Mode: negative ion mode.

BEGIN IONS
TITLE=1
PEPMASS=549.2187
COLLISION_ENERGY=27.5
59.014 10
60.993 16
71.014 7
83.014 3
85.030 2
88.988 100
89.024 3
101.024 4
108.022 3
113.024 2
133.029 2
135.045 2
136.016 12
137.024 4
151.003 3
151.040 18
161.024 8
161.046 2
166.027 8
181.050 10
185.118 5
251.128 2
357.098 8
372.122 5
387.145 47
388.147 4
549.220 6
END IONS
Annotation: Small ions: 151.040 C8H7O3-, 71.014 C3H3O2-, 59.014 C2H3O2-. No confident formula. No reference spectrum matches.

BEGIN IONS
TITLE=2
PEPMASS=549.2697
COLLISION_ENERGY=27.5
59.014 31 C2H3O2-
61.988 5
71.014 6 C3H3O2-
73.029 2
85.030 6 C4H5O2-
101.024 4 C4H5O3-
113.024 3
121.029 100 C7H5O2-
122.033 3
165.019 47 C8H5O4-
181.066 2
197.060 2
301.217 30
302.221 2
445.259 32 C26H37O6-
446.264 3
463.269 15
505.280 4
END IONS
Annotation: C29H41O10-; most likely C29H42O10 as [M-H]-. No structure assigned. Class: Prenol lipids. (p = 0.88).

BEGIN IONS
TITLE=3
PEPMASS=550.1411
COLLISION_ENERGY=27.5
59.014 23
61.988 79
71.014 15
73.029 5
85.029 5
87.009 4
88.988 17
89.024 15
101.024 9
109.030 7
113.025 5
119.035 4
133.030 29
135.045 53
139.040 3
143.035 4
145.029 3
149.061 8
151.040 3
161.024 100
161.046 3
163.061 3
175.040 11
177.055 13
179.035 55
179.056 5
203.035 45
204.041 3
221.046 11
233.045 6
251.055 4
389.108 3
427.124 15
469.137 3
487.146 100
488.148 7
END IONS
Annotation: Small ions: 109.030 C6H5O2-, 101.024 C4H5O3-, 89.024 C3H5O3-, 73.029 C3H5O2-, 71.014 C3H3O2-, 59.014 C2H3O2-. No confident formula. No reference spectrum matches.

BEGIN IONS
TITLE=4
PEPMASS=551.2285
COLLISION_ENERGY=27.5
59.014 6 C2H3O2-
61.988 5
83.014 70 C4H3O2-
121.030 18 C7H5O2-
123.009 2
136.053 20 C8H8O2-•
147.045 2
168.043 9
287.202 2
356.126 13 C20H20O6-•
357.134 4
371.149 100
372.153 7
491.263 4
END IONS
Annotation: Tentative composition C31H35O9-. (p = 0.64).

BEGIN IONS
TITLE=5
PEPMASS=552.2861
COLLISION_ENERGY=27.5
59.014 4
61.988 14
78.959 8
242.079 3
277.217 100 C18H29O2-
278.220 5
502.294 45
503.297 5
END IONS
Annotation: Tentative composition C26H48ClNO7P-. Class: Glycerophospholipids. (p = 0.81).

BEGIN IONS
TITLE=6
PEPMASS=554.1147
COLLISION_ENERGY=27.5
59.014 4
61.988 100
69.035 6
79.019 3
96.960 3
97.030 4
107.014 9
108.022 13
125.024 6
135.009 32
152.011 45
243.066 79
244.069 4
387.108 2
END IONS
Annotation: Small ions: 125.024 C6H5O3-, 69.035 C4H5O-. No confident formula. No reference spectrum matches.

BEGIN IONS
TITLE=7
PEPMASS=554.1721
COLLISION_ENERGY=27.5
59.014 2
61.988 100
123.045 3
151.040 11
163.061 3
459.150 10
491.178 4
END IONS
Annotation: Tentative formulas, best first: C21H32NO16- (100% of fragment height). If C21H32NO16-: main product ions: 459.150 C20H27O12-, 151.040 C8H7O3-. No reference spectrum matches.

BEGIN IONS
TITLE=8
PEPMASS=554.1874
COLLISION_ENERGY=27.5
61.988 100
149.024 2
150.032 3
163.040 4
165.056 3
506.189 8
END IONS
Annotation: No confident formula. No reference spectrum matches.

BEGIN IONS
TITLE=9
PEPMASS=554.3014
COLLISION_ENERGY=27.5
61.988 6
78.959 22
80.965 2
152.996 3
168.043 3
224.069 9
279.233 100 C18H31O2-
280.236 6
471.347 3
472.351 13
504.309 81 C25H47NO7P- loss of CH3Cl
505.312 6
END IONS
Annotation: Likely the lipid LPC 18:2 (C26H50NO7P, [M+Cl]-). (p = 0.71).

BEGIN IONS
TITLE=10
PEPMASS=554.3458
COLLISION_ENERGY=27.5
59.014 21 C2H3O2-
78.959 18 O3P-
152.996 3
168.043 3
224.069 7 C7H15NO5P-
255.233 100 C16H31O2-
256.236 4
480.309 71
481.313 6
END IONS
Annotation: Likely the lipid LPC 16:0 (C24H50NO7P, [M+CH3COO]-). (p = 0.76).

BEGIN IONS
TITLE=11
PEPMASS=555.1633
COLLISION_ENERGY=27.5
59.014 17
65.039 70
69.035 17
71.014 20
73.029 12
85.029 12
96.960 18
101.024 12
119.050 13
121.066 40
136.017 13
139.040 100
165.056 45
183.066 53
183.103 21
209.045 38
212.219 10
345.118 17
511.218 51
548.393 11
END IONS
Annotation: Small ions: 139.040 C7H7O3-, 121.066 C8H9O-, 101.024 C4H5O3-, 85.029 C4H5O2-, 73.029 C3H5O2-, 71.014 C3H3O2-, 69.035 C4H5O-, 65.039 C5H5-, 59.014 C2H3O2-. No confident formula. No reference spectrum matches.

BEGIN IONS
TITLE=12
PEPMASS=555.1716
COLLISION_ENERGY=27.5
60.993 15 CHO3-
61.988 3
88.988 100 C2HO4-
END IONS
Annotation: Tentative composition C25H31O14-. (p = 0.73).

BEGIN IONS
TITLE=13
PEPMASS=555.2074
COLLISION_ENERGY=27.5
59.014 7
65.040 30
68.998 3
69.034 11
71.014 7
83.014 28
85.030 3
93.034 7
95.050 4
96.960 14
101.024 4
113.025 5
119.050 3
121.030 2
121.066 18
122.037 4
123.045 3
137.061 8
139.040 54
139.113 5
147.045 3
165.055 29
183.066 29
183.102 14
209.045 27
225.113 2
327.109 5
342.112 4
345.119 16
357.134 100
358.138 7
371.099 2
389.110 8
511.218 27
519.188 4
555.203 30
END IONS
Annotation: Losses from the precursor: CO2 to 511.218. Small ions: 139.113 C9H15O-, 139.040 C7H7O3-, 121.066 C8H9O-, 113.025 C5H5O3-, 93.034 C6H5O-, 83.014 C4H3O2-, 71.014 C3H3O2-, 69.034 C4H5O-, 65.040 C5H5-, 59.014 C2H3O2-. Tentative formulas, best first: C31H31N4O4S- (94% of fragment height). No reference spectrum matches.

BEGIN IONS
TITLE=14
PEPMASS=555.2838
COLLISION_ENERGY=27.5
63.962 1
71.014 5 C3H3O2-
73.029 1
78.986 4 CH3O2S-
79.957 8
80.965 51 HO3S-
85.029 2 C4H5O2-
87.009 2
94.981 14 CH3O3S-
97.029 1
101.024 2
106.981 3 C2H3O3S-
122.976 2 C2H3O4S-
125.024 2
134.976 3 C3H3O4S-
136.991 1
148.991 4 C4H5O4S-
152.986 4 C3H5O5S-
164.986 9 C4H5O5S-
206.996 2
225.007 14 C6H9O7S-
255.232 2
299.044 4
555.284 100 C25H47O11S- precursor
END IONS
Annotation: Tentatively the lipid SQMG 16:0 (C25H48O11S, [M-H]-). (p = 0.62).

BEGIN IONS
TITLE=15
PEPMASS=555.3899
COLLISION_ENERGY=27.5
61.988 3
71.014 2
71.050 3 C4H7O-
97.029 2
97.066 2
99.009 15 C4H3O3-
125.097 8 C8H13O-
163.113 8 C11H15O-
181.123 14 C11H17O2-
199.134 30 C11H19O3-
207.102 21 C12H15O3-
225.113 48 C12H17O4-
226.118 2
243.123 12 C12H19O5-
255.233 70 C16H31O2-
256.236 4
299.150 4 C15H23O6-
317.160 13 C15H25O7-
555.390 100 C31H55O8- precursor
END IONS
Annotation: Tentative composition C31H55O8-.

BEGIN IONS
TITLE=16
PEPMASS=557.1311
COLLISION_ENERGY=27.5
55.019 5 C3H3O-
59.014 9 C2H3O2-
61.988 3
65.040 5 C5H5-
69.035 100 C4H5O-
71.014 5 C3H3O2-
73.030 3
79.019 6 C5H3O-
79.957 3
83.014 16 C4H3O2-
85.029 5 C4H5O2-
95.014 4
96.960 99
97.030 19 C5H5O2-
99.009 26 C4H3O3-
101.024 5 C4H5O3-
113.025 3
121.030 3
121.066 3
122.038 4
134.038 3
137.061 4 C8H9O2-
139.040 6 C7H7O3-
141.019 13 C6H5O4-
150.032 7
163.061 5 C6H11O5-
165.056 9 C9H9O3-
185.009 61 C7H5O6-
357.134 66 C20H21O6-
358.138 7
359.141 7
361.165 5
460.158 4
509.217 8
513.228 3
519.191 3
END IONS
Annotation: Tentative composition C27H25O13-. (p = 0.51).

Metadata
Study organism: Forsythia viridissima
Acquired on: Q Exactive
Project: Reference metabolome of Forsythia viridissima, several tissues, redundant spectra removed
